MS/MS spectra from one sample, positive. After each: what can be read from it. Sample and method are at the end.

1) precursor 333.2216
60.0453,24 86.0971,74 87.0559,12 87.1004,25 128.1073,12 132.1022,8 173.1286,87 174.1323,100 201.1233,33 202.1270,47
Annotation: The ion is C15H30N3O5+. The selected precursor is its M+1 isotope peak. (p = 0.98). Eluted at 1.5 min.

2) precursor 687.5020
69.0708,3 70.0659,3 86.0971,100[C5H12N+] 199.1806,52[C11H23N2O+] 227.1754,38[C12H23N2O2+] 229.1548,2 231.1708,6[C11H23N2O3+] 344.2544,41[C17H34N3O4+]
Annotation: Tentative composition C34H67N6O8+. (p = 0.79). Eluted at 1.5 min.
Candidates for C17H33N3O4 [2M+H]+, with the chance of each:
0.10 Leu-Leu-Val, CC(C)CC(N)C(=O)NC(CC(C)C)C(=O)NC(C(=O)O)C(C)C
0.03 Leu-Ile-Val, CCC(C)C(NC(=O)C(N)CC(C)C)C(=O)NC(C(=O)O)C(C)C
0.03 Ile-Leu-Val, CCC(C)C(N)C(=O)NC(CC(C)C)C(=O)NC(C(=O)O)C(C)C
0.84 not listed

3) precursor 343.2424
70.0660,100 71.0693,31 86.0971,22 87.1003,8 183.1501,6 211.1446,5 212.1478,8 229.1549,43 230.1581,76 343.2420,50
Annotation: [M+H]+ of C17H31N3O4; a weak lead is diprotin A, CCC(C)C(N)C(=O)N1CCCC1C(=O)NC(C(=O)O)C(C)CC or something close to it. The selected precursor is its M+1 isotope peak. (p = 0.53). Eluted at 1.5 min.

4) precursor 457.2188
70.0660,19[C4H8N+] 86.0971,15[C5H12N+] 121.0650,19[C8H9O+] 136.0759,62[C8H10NO+] 160.0757,10[C10H10NO+] 178.0864,100[C10H12NO2+] 295.1653,28[C15H23N2O4+] 337.1758,78[C17H25N2O5+] 373.1766,10[C20H25N2O5+] 457.2183,19[precursor]
Annotation: Ion C21H33N2O9+, likely [M+H]+ of C21H32N2O9; structure open. (p = 0.77). Eluted at 1.6 min.

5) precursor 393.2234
72.0816,10[C4H10N+] 86.0971,41[C5H12N+] 100.1125,7[C6H14N+] 114.0917,23[C6H12NO+] 128.1072,100[C7H14NO+] 230.1387,6[C11H20NO4+] 231.1706,15[C11H23N2O3+] 273.1809,88[C13H25N2O4+] 309.1808,10[C16H25N2O4+] 393.2240,19[precursor]
Annotation: Ion C17H33N2O8+, likely [M+H]+ of C17H32N2O8; structure open. Class: Carboxylic acids and derivatives. (p = 0.88). Eluted at 1.6 min.

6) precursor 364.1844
72.0817,17[C4H10N+] 120.0811,35[C8H10N+] 140.0683,8[C5H11NNaO2+] 154.0842,8[C6H13NNaO2+] 219.1490,16[C13H19N2O+] 247.1048,7 247.1440,11[C14H19N2O2+] 251.1367,30[C11H20N2NaO3+] 265.1159,24[C11H18N2NaO4+] 364.1837,100[precursor]
Annotation: Ion C16H27N3NaO5+, likely [M+Na]+ of C16H27N3O5; structure open. (p = 0.85). Eluted at 1.6 min.

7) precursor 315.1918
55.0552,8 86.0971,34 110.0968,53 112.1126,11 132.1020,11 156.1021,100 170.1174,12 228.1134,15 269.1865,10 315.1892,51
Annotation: Losses from the precursor: C8H13NO5 to 112.1126. Low-mass fragments fit 156.1021 C8H14NO2+, 132.1020 C6H14NO2+, 112.1126 C7H14N+, 110.0968 C7H12N+. Eluted at 1.8 min.

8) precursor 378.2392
70.0657,4 72.0816,78[C4H10N+] 86.0971,100[C5H12N+] 120.0811,40[C8H10N+] 166.0863,13[C9H12NO2+] 167.0894,4 185.1649,61[C10H21N2O+] 213.1597,51[C11H21N2O2+] 279.1707,6[C15H23N2O3+] 378.2380,8[precursor]
Annotation: [M+H]+ of C20H31N3O4; a weak lead is Val-Ile-Phe, CCC(C)C(NC(=O)C(N)C(C)C)C(=O)NC(Cc1ccccc1)C(=O)O or something close to it. Class: Polypeptides. (p = 0.52). Eluted at 1.9 min.
Candidates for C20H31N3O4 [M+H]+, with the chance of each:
0.19 Val-Leu-Phe, CC(C)CC(NC(=O)C(N)C(C)C)C(=O)NC(Cc1ccccc1)C(=O)O
0.08 Val-Ile-Phe, CCC(C)C(NC(=O)C(N)C(C)C)C(=O)NC(Cc1ccccc1)C(=O)O
0.73 not listed

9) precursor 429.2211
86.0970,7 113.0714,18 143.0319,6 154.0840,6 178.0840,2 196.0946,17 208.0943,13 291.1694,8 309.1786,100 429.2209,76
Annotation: Low-mass fragments fit 113.0714 C5H9N2O+, 86.0970 C5H12N+. Eluted at 1.9 min.

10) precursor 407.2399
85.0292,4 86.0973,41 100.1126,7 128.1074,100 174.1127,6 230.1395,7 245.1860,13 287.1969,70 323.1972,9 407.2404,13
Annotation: Low-mass fragments fit 174.1127 C8H16NO3+, 128.1074 C7H14NO+, 100.1126 C6H14N+. Eluted at 1.9 min.

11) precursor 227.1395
69.0708,10[C5H9+] 86.0609,100[C4H8NO+] 86.0972,6[C5H12N+] 114.0919,35[C6H12NO+] 142.0865,2
Annotation: Ion C11H19N2O3+, likely [M+H]+ of C11H18N2O3; structure open. Class: Carboxylic acids and derivatives. (p = 0.78). Eluted at 1.9 min.

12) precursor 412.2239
72.0816,5[C4H10N+] 120.0812,100[C8H10N+] 219.1497,3 247.1453,2 265.1544,7[C14H21N2O3+] 267.1494,21[C17H19N2O+] 295.1444,19[C18H19N2O2+] 301.1525,2 412.2216,31[precursor]
Annotation: [M+H]+ of C23H29N3O4; a weak lead is Phe-Phe-Val, CC(C)C(NC(=O)C(Cc1ccccc1)NC(=O)C(N)Cc1ccccc1)C(=O)O or something close to it. Class: Carboxylic acids and derivatives. (p = 0.66). Eluted at 2.0 min.
Candidates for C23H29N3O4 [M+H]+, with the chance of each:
0.66 Phe-Phe-Val, CC(C)C(NC(=O)C(Cc1ccccc1)NC(=O)C(N)Cc1ccccc1)C(=O)O
0.34 not listed

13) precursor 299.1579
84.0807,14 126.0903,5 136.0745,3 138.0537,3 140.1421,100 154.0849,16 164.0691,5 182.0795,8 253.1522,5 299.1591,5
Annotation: The ion is C12H24N2NaO5+. This ion alone may not settle the call. Eluted at 2.1 min.

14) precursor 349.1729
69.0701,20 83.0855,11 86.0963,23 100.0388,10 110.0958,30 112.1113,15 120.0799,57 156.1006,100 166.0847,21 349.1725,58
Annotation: Low-mass fragments fit 86.0963 C5H12N+, 83.0855 C6H11+, 69.0701 C5H9+. Eluted at 2.1 min.

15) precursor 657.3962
70.0658,75[C4H8N+] 72.0814,23[C4H10N+] 126.0548,8[C6H8NO2+] 171.1488,14[C9H19N2O+] 197.1279,6 199.1436,14 263.1383,62[C12H17N5O2+•] 360.1907,100 459.2591,7 657.3954,22[precursor]
Annotation: [M+H]+ of C34H52N6O7; probably CC(C)C(N)C(=O)NC(C(=O)NC(C(=O)N1CCCC1C(=O)N1CCCC1C(=O)NC(Cc1ccccc1)C(=O)O)C(C)C)C(C)C or a near isomer. (p = 0.74). Eluted at 2.1 min.
Candidates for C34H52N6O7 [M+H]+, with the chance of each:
0.74 CC(C)C(N)C(=O)NC(C(=O)NC(C(=O)N1CCCC1C(=O)N1CCCC1C(=O)NC(Cc1ccccc1)C(=O)O)C(C)C)C(C)C
0.26 not listed

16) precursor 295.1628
86.0970,17[C5H12N+] 90.9773,2 91.0544,3[C7H7+] 120.0807,3[C8H10N+] 122.0803,2 136.0755,29[C8H10NO+] 178.1227,2[C11H16NO+] 182.0785,33[C7H13NNaO3+] 249.1237,2 295.1622,100[precursor]
Annotation: Tentative composition C13H24N2NaO4+. This ion alone may not settle the call. (p = 0.81). Eluted at 2.1 min.

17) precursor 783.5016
86.0969,55[C5H12N+] 120.0807,100[C8H10N+] 132.1017,2 233.1642,60[C12H19N5+•] 245.1854,9 261.1590,41[C13H19N5O+•] 279.1302,3 392.2129,4[C27H26N3+] 392.2543,47
Annotation: [2M+H]+ of C21H33N3O4; a weak lead is Phe-Leu-Ile, CCC(C)C(NC(=O)C(CC(C)C)NC(=O)C(N)Cc1ccccc1)C(=O)O or something close to it. Class: Polypeptides. This ion alone may not settle the call. (p = 0.51). Eluted at 2.1 min.

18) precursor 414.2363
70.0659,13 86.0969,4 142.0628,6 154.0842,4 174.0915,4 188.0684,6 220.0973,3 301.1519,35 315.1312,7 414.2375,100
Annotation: The ion is C21H33N3NaO4+. Eluted at 2.1 min.

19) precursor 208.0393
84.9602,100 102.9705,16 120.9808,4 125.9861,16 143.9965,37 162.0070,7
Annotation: Likely calcium adduct ion: CaC7H10N3O2+. (p = 0.80). Eluted at 2.2 min.

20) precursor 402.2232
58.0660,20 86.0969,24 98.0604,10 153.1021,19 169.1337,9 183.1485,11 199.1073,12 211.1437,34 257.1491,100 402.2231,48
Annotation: Ion C18H32N3O7+, likely [M+H]+ of C18H31N3O7; structure open. Eluted at 2.2 min.

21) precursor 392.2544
70.0659,3 86.0971,61[C5H12N+] 120.0810,100[C8H10N+] 132.1020,2 233.1647,31[C14H21N2O+] 245.1858,6[C12H25N2O3+] 261.1594,26[C15H21N2O2+] 279.1311,4 375.1929,3 392.2536,7[precursor]
Annotation: [M+H]+ of C21H33N3O4; a weak lead is Phe-Leu-Ile, CCC(C)C(NC(=O)C(CC(C)C)NC(=O)C(N)Cc1ccccc1)C(=O)O or something close to it. Class: Polypeptides. (p = 0.52). Eluted at 2.3 min.

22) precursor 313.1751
126.0911,32[C7H12NO+] 136.0754,15[C8H10NO+] 138.0545,23[C7H8NO2+] 138.0910,9[C8H12NO+] 154.0858,100[C8H12NO2+] 164.0700,29[C9H10NO2+] 182.0807,48[C9H12NO3+] 249.1589,7 267.1693,38 313.1749,29[precursor]
Annotation: Ion C15H25N2O5+, likely [M+H]+ of C15H24N2O5; structure open. A better scan would help confirm this. (p = 0.75). Eluted at 2.4 min.

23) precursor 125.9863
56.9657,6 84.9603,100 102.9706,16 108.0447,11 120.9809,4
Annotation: Likely calcium adduct ion: CaC3H4NO2+. (p = 0.65). Eluted at 2.4 min.

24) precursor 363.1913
86.0970,26[C5H12N+] 120.0809,20[C8H10N+] 158.0963,100[C11H12N+] 160.1121,10[C11H14N+] 170.1176,10[C9H16NO2+] 186.0912,20[C12H12NO+] 204.1018,73[C12H14NO2+] 216.1222,17 317.1874,8[C18H25N2O3+] 363.1910,52[precursor]
Annotation: Ion C19H27N2O5+, likely [M+H]+ of C19H26N2O5; structure open. Class: Carboxylic acids and derivatives. (p = 0.85). Eluted at 2.5 min.

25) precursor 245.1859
69.0704,3 70.0658,14[C4H8N+] 86.0970,100[C5H12N+] 98.0605,3 120.0809,12[C8H10N+] 132.1019,4 154.0735,4 181.0968,7 245.1891,6[precursor]
Annotation: Ion C12H25N2O3+, likely [M+H]+ of C12H24N2O3; structure open. Class: Carboxylic acids and derivatives. (p = 1.00). Eluted at 2.6 min.
Candidates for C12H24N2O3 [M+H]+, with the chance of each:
0.30 Leucylleucine, CC(C)CC(N)C(=O)NC(CC(C)C)C(=O)O
0.05 H-Leu-Ile-OH, CCC(C)C(NC(=O)C(N)CC(C)C)C(=O)O
0.03 Isoleucylisoleucine, CCC(C)C(N)C(=O)NC(C(=O)O)C(C)CC
0.03 H-Ile-Leu-OH, CCC(C)C(N)C(=O)NC(CC(C)C)C(=O)O
0.59 not listed

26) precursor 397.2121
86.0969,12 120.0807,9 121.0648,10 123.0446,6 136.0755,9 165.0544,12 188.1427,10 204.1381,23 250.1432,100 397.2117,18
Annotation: Tentative composition C23H29N2O4+. Eluted at 2.6 min.

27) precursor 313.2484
71.0863,4 86.0970,13[C5H12N+] 88.0399,5[C3H6NO2+] 98.0969,5[C6H12N+] 120.0806,2 154.1590,35[C10H20N+] 200.1643,100[C11H22NO2+] 248.9004,3 313.2482,12[precursor]
Annotation: Tentative composition C17H33N2O3+. Class: Carboxylic acids and derivatives. (p = 0.90). Eluted at 2.8 min.

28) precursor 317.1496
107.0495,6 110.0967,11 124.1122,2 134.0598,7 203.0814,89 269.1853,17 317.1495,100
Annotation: Candidate ion formulas, none certain: C17H21N2O4+, score 0.87. The first would be C17H20N2O4 as [M+H]+. Under C17H21N2O4+: fragments: 203.0814 C11H11N2O2+, 134.0598 C8H8NO+, 110.0967 C7H12N+, 107.0495 C7H7O+. Eluted at 2.9 min.

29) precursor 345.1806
86.0608,3 86.0971,4 91.0545,3 120.0809,6[C8H10N+] 152.1069,4 158.0962,3 186.0910,100[C12H12NO+] 188.1066,4 299.1751,15 345.1803,12[precursor]
Annotation: Ion C19H25N2O4+, likely [M+H]+ of C19H24N2O4; structure open. (p = 0.78). Eluted at 3.0 min.

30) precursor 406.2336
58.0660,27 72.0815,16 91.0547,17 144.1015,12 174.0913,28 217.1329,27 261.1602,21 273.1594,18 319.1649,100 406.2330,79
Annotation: Low-mass fragments fit 174.0913 C11H12NO+, 91.0547 C7H7+. Eluted at 3.1 min.

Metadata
Mass spectrometer: Q Exactive Focus
Preparation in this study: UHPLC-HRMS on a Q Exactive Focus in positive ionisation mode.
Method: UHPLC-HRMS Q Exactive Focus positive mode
Run type: medium control
Dataset: PA M1 PA14 dataset workshop material
